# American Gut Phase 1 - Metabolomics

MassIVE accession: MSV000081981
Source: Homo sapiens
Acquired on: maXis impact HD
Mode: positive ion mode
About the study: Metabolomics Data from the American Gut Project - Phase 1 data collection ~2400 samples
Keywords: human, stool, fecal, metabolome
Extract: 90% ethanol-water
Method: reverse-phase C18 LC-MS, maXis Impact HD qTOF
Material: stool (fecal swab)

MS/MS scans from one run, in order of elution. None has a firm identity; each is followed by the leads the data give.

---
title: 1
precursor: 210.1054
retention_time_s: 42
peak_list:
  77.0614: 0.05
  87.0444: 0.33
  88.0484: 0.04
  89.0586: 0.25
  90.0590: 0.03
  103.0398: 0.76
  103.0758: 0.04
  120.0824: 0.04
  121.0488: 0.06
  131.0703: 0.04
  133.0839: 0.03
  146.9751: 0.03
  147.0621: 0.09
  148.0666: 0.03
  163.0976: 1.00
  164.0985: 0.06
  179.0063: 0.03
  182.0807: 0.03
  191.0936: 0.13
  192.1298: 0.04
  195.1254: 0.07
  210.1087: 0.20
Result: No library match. Formula: undetermined.

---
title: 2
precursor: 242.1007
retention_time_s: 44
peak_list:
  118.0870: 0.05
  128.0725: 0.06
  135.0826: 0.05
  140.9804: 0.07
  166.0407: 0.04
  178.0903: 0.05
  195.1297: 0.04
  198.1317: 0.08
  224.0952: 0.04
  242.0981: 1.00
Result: Ion formula C9H17NNaO5+; adduct and structure open. Another ion of the same compound would help confirm this.

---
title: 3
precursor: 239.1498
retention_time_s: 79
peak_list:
  89.0599: 0.80  # C4H9O2+ (*CCOCCO)
  90.0604: 0.07
  133.0853: 0.65  # C6H13O3+ (*CCOCCOCCO)
  134.0969: 0.08
  135.1004: 0.06  # C6H15O3+ (*CCOCCOCCO)
  138.0559: 0.04
  156.9750: 0.06
  177.1180: 0.24
  195.1221: 0.17  # C8H19O5+
  199.0002: 0.07
  239.1487: 1.00  # precursor
Result: Likely pentaethylene glycol, OCCOCCOCCOCCOCCO (C10H22O6, [M+H]+). Class: Organooxygen compounds. Estimated probability 0.72.
Possible structures for C10H22O6 [M+H]+ (probability): 0.72 pentaethylene glycol, OCCOCCOCCOCCOCCO; 0.28 none of these

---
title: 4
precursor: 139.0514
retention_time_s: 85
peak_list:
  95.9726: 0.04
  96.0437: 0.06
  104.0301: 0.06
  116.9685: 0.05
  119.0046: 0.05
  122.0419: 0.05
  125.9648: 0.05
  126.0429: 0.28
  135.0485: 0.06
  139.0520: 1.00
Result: Best ion formula, uncertain: C4H12O3P+. This scan alone may not settle the call.

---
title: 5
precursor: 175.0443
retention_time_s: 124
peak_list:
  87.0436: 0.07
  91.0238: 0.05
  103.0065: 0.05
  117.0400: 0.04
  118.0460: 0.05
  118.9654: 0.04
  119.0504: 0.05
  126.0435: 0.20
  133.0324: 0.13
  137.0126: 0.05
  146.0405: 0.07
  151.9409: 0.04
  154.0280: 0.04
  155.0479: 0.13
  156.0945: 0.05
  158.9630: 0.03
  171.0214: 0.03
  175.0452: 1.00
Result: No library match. Formula: undetermined. Precursor loses C2H2O to 133.0324.

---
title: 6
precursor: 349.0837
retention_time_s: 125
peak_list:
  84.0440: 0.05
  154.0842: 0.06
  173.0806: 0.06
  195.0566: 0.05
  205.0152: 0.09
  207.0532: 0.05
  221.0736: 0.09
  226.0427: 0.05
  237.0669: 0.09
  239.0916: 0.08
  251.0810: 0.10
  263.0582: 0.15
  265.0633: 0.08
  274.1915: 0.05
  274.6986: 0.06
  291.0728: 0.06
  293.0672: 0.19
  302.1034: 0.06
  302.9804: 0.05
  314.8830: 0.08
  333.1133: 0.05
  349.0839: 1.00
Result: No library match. Formula: undetermined. Low-mass fragments fit 84.0440 C4H6NO+. Possible markers: 84.0440 (glutamate or glutamine fragment).

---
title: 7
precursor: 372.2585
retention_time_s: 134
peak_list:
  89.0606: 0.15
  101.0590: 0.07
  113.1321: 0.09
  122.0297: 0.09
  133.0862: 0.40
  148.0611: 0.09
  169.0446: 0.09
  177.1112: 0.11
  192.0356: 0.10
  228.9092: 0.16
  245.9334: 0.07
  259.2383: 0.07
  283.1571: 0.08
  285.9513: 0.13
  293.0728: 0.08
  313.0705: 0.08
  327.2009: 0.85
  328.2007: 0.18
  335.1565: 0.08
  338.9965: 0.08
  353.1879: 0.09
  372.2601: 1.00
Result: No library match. Formula: undetermined. Precursor loses C2H7N to 327.2009. Low-mass fragments fit 133.0862 C6H13O3+, 113.1321 C8H17+. Possible markers: 133.0862 (polyethylene glycol unit).

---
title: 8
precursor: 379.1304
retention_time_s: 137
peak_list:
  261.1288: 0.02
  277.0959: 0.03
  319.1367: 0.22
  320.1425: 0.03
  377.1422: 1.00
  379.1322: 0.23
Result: Best ion formula, uncertain: C21H24KO4+. Another ion of the same compound would help confirm this. Much of the strong signal is not assigned to this ion.

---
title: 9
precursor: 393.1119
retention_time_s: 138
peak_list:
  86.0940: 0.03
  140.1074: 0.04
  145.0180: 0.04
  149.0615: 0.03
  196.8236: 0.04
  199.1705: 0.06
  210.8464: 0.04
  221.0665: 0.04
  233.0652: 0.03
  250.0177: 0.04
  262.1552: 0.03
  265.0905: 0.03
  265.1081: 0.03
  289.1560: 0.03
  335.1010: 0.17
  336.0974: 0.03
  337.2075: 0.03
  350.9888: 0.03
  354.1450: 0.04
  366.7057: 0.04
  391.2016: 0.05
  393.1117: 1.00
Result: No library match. Formula: undetermined. Low-mass fragments fit 140.1074 C8H14NO+.

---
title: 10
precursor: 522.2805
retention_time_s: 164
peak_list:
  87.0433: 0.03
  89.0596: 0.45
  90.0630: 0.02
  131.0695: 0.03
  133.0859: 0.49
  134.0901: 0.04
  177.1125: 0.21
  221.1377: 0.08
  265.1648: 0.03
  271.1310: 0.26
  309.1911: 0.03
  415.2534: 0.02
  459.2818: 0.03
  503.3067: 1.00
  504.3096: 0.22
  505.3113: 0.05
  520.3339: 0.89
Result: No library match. Formula: undetermined. Low-mass fragments fit 133.0859 C6H13O3+, 89.0596 C4H9O2+. Possible markers: 133.0859 (polyethylene glycol unit), 89.0596 (polyethylene glycol unit).

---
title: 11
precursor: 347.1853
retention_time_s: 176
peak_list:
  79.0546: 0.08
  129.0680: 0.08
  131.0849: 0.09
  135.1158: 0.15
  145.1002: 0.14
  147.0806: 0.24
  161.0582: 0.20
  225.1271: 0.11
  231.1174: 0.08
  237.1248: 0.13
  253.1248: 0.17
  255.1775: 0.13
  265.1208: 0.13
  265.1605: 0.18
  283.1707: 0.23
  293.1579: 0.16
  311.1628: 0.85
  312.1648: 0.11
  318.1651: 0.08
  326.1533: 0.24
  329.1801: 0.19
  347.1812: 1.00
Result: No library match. Formula: undetermined. Precursor loses 2 H2O to 311.1628. Low-mass fragments fit 145.1002 C11H13+, 135.1158 C10H15+, 131.0849 C10H11+, 79.0546 C6H7+.

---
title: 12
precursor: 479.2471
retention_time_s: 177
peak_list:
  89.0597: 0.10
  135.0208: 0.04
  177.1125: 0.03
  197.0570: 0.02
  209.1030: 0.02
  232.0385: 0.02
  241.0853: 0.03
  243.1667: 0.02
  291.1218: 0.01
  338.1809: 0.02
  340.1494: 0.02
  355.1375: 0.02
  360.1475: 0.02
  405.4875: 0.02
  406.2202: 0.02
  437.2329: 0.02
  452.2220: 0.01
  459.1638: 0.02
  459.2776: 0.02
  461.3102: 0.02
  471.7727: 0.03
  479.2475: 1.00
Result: Best ion formula, uncertain: C20H40NaO11+. Another ion of the same compound would help confirm this.

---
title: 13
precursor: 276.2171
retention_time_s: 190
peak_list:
  88.0764: 0.02  # C4H10NO+
  93.0696: 0.02  # C7H9+
  100.0762: 0.01  # C5H10NO+
  102.0538: 0.02  # C4H8NO2+
  107.0884: 0.03
  118.0869: 0.34  # C5H12NO2+
  119.0916: 0.02
  146.0807: 0.19  # C6H12NO3+
  148.0881: 0.02
  155.9744: 0.02
  157.1061: 0.02
  160.0797: 0.02
  164.0912: 0.19  # C6H14NO4+
  173.0781: 0.02
  202.8763: 0.02
  205.0928: 0.02
  214.1807: 0.02  # C12H24NO2+
  232.0295: 0.02
  233.1913: 0.02
  234.7899: 0.03
  264.1021: 0.02
  276.2169: 1.00  # precursor
Result: Ion C14H30NO4+, likely [M+H]+ of C14H29NO4; structure open. Estimated probability 0.78.

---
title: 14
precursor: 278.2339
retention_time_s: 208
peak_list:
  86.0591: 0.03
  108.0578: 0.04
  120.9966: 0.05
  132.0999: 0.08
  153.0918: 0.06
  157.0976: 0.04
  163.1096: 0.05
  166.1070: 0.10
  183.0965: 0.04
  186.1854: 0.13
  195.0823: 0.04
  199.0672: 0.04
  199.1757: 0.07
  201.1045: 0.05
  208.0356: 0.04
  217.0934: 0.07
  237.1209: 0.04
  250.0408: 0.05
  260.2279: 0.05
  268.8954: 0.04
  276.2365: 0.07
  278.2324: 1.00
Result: Best ion formula, uncertain: C14H32NO4+. This scan alone may not settle the call.

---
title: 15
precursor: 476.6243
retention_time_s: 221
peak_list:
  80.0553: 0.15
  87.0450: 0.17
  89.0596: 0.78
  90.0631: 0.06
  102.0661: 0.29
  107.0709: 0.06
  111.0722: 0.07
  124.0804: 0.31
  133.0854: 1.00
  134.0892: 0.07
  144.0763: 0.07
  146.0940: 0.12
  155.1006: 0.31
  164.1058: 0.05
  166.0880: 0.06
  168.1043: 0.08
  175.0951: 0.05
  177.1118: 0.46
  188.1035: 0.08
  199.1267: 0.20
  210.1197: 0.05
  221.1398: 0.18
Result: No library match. Formula: undetermined. Low-mass fragments fit 107.0709 C4H11O3+, 89.0596 C4H9O2+. Possible markers: 89.0596 (polyethylene glycol unit).
